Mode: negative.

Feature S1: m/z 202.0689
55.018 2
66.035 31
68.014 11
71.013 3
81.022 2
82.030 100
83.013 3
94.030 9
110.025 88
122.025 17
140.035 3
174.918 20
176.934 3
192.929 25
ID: Not annotated.

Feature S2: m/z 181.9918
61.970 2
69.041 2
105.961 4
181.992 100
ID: Likely Saccharin, O=C1NS(=O)(=O)c2ccccc21 (C7H5NO3S, [M-H]-). Estimated probability 0.71.
Candidates for C7H5NO3S [M-H]-, with the chance of each: Saccharin, O=C1NS(=O)(=O)c2ccccc21 0.71; O=C1OS(=O)Nc2ccccc21 0.03; something else 0.26
Peaks: 105.961: CNO3S-; 181.992: C7H4NO3S- precursor

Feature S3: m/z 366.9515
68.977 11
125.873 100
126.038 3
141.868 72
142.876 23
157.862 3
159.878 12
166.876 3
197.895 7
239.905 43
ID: Reads as inorganic or metal-containing ion. Estimated probability 0.80.

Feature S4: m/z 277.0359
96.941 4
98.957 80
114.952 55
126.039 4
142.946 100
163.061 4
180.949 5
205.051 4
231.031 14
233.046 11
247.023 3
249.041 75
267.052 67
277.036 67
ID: Losses from the precursor: CO to 249.041, CO2 to 233.046, CH2O2 to 231.031.

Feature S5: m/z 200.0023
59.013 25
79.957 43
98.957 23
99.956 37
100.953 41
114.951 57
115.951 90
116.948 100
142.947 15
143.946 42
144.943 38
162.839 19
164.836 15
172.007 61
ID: Ion C7H6NO4S-, likely [M-H]- of C7H7NO4S; structure open. Some main peaks are unassigned, so the spectrum may be mixed.

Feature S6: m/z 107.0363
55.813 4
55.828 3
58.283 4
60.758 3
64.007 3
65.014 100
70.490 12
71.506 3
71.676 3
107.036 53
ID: Ion C4H3N4-, likely [M-H]- of C4H4N4; structure open. Estimated probability 0.95.
Peaks: 65.014: C3HN2-; 107.036: C4H3N4- precursor

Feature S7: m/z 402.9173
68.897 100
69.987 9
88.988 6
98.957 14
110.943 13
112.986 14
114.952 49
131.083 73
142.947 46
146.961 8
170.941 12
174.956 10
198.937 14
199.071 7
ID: Reads as inorganic or metal-containing ion. Estimated probability 0.65.

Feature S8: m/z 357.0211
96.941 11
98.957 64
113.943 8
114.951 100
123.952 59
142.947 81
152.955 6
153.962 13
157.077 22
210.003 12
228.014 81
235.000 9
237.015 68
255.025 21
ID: Reads as inorganic or metal-containing ion. Estimated probability 0.80.

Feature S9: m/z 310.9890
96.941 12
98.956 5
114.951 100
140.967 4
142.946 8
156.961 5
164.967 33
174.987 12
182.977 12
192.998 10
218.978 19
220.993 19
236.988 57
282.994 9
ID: Reads as inorganic or metal-containing ion. Estimated probability 0.65.

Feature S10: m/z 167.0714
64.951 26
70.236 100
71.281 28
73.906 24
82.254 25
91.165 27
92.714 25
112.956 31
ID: Tentative composition C9H11O3-. Some main peaks are unassigned, so the spectrum may be mixed.

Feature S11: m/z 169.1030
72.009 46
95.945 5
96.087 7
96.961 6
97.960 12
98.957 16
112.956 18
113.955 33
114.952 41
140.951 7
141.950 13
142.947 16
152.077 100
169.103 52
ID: Losses from the precursor: NH3 to 152.077.

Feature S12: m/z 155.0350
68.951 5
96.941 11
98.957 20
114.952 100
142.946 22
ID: Ion C7H7O4-, likely [M-H]- of C7H8O4; structure open. Some main peaks are unassigned, so the spectrum may be mixed.

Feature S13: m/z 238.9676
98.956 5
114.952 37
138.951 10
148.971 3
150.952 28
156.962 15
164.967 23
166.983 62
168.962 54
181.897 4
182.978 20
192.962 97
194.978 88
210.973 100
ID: Reads as inorganic or metal-containing ion. Estimated probability 0.80.

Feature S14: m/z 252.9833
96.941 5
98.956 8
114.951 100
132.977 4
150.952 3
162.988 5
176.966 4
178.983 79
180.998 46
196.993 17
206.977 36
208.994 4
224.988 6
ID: Reads as inorganic or metal-containing ion. Estimated probability 0.80.

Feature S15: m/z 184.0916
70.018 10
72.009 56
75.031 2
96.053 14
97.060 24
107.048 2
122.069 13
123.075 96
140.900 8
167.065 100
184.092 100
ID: Losses from the precursor: NH3 to 167.065.

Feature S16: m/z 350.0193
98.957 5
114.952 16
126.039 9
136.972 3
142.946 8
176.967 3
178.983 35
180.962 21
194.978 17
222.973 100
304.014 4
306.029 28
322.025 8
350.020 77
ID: Reads as inorganic or metal-containing ion. Estimated probability 0.80.

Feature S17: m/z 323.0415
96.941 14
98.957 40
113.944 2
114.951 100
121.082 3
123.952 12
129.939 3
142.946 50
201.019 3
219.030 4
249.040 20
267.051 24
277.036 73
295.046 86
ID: Losses from the precursor: CO to 295.046, CH2O2 to 277.036, C2H2O3 to 249.040.

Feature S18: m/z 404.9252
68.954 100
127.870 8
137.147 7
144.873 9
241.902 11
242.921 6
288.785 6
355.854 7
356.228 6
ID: Reads as inorganic or metal-containing ion. Estimated probability 0.65.

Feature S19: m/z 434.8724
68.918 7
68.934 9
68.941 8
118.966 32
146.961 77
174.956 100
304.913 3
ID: Reads as inorganic or metal-containing ion. Estimated probability 0.80.

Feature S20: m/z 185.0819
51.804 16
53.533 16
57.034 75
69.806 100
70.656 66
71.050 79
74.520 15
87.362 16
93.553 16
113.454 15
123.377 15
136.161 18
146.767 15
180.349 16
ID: Ion C9H13O4-, likely [M-H]- of C9H14O4; structure open. Some main peaks are unassigned, so the spectrum may be mixed.

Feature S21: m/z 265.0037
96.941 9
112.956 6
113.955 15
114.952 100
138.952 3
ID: Reads as inorganic or metal-containing ion. Estimated probability 0.65.

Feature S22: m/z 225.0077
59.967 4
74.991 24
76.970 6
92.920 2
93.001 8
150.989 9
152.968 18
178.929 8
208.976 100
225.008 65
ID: Tentative formulas, best first: C6H9O7S- 0.10.

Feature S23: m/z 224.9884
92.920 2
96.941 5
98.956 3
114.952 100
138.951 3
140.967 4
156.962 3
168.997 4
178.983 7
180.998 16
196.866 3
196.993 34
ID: Losses from the precursor: CO to 196.993, CO2 to 180.998.

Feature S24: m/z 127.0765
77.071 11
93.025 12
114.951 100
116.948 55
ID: Composition C7H11O2-; not identified further. Some main peaks are unassigned, so the spectrum may be mixed.

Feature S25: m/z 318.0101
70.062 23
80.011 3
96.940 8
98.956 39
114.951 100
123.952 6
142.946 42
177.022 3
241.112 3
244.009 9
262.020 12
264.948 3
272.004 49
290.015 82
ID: Losses from the precursor: CO to 290.015, CH2O2 to 272.004.

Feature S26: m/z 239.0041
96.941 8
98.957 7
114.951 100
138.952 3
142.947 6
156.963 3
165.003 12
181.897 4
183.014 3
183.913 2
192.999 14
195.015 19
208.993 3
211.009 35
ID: Losses from the precursor: CO to 211.009, CO2 to 195.015, CH2O2 to 192.999, C2H2O3 to 165.003.

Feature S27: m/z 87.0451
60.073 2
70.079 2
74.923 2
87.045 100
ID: Tentative composition C4H7O2-.

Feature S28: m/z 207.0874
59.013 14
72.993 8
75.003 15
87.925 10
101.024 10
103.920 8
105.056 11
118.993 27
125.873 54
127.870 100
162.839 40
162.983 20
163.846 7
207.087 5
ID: Unknown.

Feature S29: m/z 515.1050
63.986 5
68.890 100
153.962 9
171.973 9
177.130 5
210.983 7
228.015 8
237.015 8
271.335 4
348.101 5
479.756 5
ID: Reads as inorganic or metal-containing ion. Estimated probability 0.65.
